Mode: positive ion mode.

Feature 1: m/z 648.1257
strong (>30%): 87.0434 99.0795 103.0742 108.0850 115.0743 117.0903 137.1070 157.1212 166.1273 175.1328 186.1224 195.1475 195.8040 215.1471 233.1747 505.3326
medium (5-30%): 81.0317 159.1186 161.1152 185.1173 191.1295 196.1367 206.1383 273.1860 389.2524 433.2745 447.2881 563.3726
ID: Small ions: 137.1070 C8H13N2+, 117.0903 C6H13O2+, 87.0434 C4H7O2+. No formula scored well. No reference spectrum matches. Retention 556 s.

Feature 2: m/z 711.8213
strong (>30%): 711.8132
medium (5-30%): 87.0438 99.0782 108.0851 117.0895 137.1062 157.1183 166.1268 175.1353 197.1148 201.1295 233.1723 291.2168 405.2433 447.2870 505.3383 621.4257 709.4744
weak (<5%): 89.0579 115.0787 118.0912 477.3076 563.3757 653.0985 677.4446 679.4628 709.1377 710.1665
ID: Small ions: 137.1062 C8H13N2+, 87.0438 C4H7O2+. No formula scored well. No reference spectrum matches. Retention 557 s.

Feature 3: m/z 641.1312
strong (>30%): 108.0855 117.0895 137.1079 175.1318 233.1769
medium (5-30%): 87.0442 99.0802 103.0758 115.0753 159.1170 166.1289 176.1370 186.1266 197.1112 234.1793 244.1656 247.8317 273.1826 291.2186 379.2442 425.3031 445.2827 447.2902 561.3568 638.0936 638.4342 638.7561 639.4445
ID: Small ions: 115.0753 C6H11O2+, 99.0802 C6H11O+, 87.0442 C4H7O2+. No formula scored well. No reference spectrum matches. Retention 557 s.

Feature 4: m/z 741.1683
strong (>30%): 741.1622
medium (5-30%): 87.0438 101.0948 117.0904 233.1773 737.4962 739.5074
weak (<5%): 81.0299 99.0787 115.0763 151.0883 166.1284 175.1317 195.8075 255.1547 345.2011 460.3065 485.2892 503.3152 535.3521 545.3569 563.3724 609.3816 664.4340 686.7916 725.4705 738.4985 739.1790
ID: Small ions: 117.0904 C6H13O2+, 87.0438 C4H7O2+. No formula scored well. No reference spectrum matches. Retention 557 s.

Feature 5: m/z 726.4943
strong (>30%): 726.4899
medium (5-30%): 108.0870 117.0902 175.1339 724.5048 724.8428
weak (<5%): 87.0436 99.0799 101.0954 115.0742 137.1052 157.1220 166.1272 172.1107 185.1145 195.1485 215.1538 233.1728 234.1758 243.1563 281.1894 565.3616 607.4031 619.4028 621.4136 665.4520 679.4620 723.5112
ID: Small ions: 172.1107 C12H14N+, 157.1220 C9H17O2+, 99.0799 C6H11O+, 87.0436 C4H7O2+. No formula scored well. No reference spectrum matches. Retention 558 s.

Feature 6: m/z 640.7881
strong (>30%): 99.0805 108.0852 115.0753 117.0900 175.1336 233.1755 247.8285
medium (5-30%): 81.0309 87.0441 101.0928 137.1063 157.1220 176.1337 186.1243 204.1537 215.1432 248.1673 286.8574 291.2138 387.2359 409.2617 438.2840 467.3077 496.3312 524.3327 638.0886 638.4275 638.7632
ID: Small ions: 157.1220 C9H17O2+, 137.1063 C8H13N2+, 115.0753 C6H11O2+, 99.0805 C6H11O+, 87.0441 C4H7O2+. No formula scored well. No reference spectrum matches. Retention 558 s.

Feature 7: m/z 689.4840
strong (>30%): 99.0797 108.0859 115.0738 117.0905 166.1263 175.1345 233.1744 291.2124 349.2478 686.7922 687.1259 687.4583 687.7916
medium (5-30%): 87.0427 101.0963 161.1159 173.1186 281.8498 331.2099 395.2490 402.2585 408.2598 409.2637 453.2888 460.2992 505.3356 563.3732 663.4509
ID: Small ions: 117.0905 C6H13O2+, 101.0963 C6H13O+. No formula scored well. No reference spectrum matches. Retention 560 s.

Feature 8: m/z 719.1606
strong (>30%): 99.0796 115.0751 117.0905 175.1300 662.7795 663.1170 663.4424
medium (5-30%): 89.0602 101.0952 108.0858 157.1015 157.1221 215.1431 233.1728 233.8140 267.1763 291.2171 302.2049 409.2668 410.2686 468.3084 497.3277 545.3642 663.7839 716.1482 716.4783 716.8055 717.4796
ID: Tentative composition C36H31O16+. This scan alone may not settle the call. Much of the strong signal is not assigned to this ion. Retention 560 s.

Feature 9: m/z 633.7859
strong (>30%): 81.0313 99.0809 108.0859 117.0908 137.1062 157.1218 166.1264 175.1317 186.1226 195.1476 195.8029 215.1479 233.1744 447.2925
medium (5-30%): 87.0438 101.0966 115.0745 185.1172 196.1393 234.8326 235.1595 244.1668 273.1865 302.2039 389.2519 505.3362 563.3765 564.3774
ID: Small ions: 157.1218 C9H17O2+, 137.1062 C8H13N2+, 117.0908 C6H13O2+, 87.0438 C4H7O2+. No formula scored well. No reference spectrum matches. Retention 561 s.

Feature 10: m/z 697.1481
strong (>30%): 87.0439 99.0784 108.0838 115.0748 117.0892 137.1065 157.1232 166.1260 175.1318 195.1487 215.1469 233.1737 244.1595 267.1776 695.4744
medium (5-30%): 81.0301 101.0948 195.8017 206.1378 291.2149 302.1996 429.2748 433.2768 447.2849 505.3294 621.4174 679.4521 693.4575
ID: Small ions: 137.1065 C8H13N2+, 115.0748 C6H11O2+, 87.0439 C4H7O2+. No formula scored well. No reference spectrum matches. Retention 561 s.

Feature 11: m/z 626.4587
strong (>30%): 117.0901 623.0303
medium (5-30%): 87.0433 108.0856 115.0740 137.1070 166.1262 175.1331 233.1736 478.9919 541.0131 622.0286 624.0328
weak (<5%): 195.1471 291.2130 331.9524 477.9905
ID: Small ions: 137.1070 C8H13N2+, 87.0433 C4H7O2+. No formula scored well. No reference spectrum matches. Retention 562 s.

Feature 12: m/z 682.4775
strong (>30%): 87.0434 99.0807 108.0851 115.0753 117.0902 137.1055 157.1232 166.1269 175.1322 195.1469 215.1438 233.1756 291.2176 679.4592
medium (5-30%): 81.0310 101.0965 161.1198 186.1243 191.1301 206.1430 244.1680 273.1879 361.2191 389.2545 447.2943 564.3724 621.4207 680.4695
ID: Small ions: 115.0753 C6H11O2+, 99.0807 C6H11O+, 87.0434 C4H7O2+. No formula scored well. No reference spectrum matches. Retention 563 s.

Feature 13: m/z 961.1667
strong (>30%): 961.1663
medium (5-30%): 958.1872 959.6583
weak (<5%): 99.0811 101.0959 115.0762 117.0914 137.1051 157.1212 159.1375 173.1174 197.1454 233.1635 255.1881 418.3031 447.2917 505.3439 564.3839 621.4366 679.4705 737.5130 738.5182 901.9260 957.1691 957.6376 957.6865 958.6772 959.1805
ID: Small ions: 159.1375 C9H19O2+, 101.0959 C6H13O+. No formula scored well. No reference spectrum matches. Retention 563 s.

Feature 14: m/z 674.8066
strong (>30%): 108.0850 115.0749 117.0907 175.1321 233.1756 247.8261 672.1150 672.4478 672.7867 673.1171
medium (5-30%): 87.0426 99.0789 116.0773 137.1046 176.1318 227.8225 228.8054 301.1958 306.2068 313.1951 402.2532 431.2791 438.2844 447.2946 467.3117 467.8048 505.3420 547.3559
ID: Small ions: 117.0907 C6H13O2+, 115.0749 C6H11O2+. No formula scored well. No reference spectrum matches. Retention 564 s.

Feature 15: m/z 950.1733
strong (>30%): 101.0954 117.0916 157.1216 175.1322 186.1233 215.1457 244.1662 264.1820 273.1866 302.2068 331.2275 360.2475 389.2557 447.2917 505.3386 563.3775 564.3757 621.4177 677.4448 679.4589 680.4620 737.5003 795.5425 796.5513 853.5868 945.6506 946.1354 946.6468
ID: Small ions: 157.1216 C9H17O2+. No formula scored well. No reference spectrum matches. Retention 565 s.

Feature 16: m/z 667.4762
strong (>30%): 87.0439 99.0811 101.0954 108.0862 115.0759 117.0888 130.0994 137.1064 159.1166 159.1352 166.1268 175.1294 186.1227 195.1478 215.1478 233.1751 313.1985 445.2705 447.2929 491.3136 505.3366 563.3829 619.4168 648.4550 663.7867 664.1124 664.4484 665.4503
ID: Small ions: 159.1166 C12H15+, 137.1064 C8H13N2+, 87.0439 C4H7O2+. No formula scored well. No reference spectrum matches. Retention 565 s.

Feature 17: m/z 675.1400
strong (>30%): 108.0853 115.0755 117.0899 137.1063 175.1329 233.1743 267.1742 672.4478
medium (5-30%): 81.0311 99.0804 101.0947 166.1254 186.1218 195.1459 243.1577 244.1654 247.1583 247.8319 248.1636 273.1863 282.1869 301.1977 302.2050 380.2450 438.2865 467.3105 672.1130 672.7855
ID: Small ions: 137.1063 C8H13N2+, 115.0755 C6H11O2+, 99.0804 C6H11O+. No formula scored well. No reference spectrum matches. Retention 566 s.

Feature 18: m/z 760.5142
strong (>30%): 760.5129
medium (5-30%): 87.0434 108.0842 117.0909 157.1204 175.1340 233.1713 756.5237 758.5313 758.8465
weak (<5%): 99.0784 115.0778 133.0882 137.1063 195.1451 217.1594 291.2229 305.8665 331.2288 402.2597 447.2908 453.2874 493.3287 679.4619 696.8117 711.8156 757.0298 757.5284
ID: Small ions: 137.1063 C8H13N2+, 117.0909 C6H13O2+, 87.0434 C4H7O2+. No formula scored well. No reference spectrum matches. Retention 566 s.

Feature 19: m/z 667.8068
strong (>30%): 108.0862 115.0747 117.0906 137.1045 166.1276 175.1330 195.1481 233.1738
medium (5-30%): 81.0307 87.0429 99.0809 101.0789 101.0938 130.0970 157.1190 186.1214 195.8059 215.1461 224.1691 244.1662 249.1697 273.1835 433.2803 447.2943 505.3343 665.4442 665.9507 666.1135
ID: Small ions: 130.0970 C5H12N3O+, 117.0906 C6H13O2+, 115.0747 C6H11O2+. No formula scored well. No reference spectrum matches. Retention 567 s.
